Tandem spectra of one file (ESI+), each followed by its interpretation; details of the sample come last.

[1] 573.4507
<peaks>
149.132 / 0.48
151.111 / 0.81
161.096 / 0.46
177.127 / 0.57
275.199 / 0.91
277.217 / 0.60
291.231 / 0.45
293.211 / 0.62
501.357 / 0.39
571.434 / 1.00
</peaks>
C36H61O5+; most likely C36H60O5 as [M+H]+. No structure assigned. Observed at 6.0 min.

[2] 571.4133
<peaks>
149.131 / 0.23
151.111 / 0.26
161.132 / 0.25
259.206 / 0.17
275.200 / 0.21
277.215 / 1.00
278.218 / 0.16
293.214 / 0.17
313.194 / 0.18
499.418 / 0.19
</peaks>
Formula: undetermined. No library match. Observed at 6.3 min.

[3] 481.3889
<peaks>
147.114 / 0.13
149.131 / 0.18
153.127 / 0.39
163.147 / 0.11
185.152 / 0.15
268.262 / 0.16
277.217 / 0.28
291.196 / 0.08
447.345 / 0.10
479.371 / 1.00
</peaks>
Formula: undetermined. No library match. Observed at 5.9 min.

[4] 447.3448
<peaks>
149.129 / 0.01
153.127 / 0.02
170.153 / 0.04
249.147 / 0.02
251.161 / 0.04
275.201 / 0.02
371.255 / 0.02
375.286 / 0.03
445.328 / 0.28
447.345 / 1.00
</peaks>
Formula: undetermined. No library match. Observed at 5.9 min.

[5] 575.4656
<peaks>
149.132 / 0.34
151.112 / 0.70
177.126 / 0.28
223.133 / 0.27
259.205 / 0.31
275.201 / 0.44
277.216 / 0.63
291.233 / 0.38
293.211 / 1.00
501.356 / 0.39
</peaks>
Formula: undetermined. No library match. Observed at 5.9 min.

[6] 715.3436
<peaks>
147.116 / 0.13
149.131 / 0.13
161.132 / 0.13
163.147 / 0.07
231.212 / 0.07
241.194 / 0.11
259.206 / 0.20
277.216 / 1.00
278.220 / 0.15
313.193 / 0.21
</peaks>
Formula: undetermined. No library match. Observed at 6.1 min.

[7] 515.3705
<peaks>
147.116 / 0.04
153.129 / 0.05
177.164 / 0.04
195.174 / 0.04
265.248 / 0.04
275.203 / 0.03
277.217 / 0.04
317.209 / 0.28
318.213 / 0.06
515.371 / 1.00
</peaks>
Formula: undetermined. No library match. Observed at 6.0 min.

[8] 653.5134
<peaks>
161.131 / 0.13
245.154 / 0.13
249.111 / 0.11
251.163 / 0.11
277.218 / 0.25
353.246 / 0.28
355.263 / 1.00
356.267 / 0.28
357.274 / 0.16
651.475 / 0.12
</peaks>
Assigned ions: 355.263 C24H35O2+, 353.246 C24H33O2+, 251.163 C15H23O3+, 249.111 C14H17O4+. Best ion formula, uncertain: C42H69O5+. Observed at 6.1 min.

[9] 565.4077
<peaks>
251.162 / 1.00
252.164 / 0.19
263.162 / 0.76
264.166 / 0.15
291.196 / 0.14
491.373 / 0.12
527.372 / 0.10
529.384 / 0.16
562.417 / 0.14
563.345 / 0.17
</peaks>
Mass differences fit 2 H2O to 529.384. Formula: undetermined. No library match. Observed at 6.3 min.

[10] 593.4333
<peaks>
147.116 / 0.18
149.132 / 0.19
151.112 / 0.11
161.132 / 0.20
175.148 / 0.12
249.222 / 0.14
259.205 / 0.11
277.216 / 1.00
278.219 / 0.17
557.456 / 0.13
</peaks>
Mass differences fit HCl to 557.456. Formula: undetermined. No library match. Observed at 6.3 min.

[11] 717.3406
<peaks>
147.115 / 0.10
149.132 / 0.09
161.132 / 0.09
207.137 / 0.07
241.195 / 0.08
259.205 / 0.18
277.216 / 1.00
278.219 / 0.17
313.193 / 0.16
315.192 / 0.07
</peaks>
Formula: undetermined. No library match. Observed at 5.9 min.

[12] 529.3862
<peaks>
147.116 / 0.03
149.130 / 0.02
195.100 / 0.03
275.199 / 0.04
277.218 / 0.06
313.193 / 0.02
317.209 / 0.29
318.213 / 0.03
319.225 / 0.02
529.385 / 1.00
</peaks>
Formula: undetermined. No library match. Observed at 6.2 min.

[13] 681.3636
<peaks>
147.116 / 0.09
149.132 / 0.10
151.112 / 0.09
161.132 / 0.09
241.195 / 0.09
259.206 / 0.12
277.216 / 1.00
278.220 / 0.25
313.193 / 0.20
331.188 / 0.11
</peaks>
Formula: undetermined. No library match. Observed at 5.9 min.

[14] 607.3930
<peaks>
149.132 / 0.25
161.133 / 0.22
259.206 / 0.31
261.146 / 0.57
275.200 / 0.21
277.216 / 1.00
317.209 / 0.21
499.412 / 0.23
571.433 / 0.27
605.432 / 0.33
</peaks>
Formula: undetermined. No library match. Observed at 6.0 min.

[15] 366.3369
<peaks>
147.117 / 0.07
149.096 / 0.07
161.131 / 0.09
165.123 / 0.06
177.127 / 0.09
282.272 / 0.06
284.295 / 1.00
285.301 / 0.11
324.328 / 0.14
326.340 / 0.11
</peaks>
Fragment formulas: 284.295 C18H38NO+, 177.127 C12H17O+, 149.096 C10H13O+. Best ion formula, uncertain: C23H44NO2+. Observed at 6.1 min.

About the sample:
MS platform: maXis
Material: synthetic acyl ester mixture with fatty acid C18:2
Run type: standard
Method: LC-MS/MS, maXis Q-ToF, positive mode
Study: Synthetic mixtures of acyl esters
Accession: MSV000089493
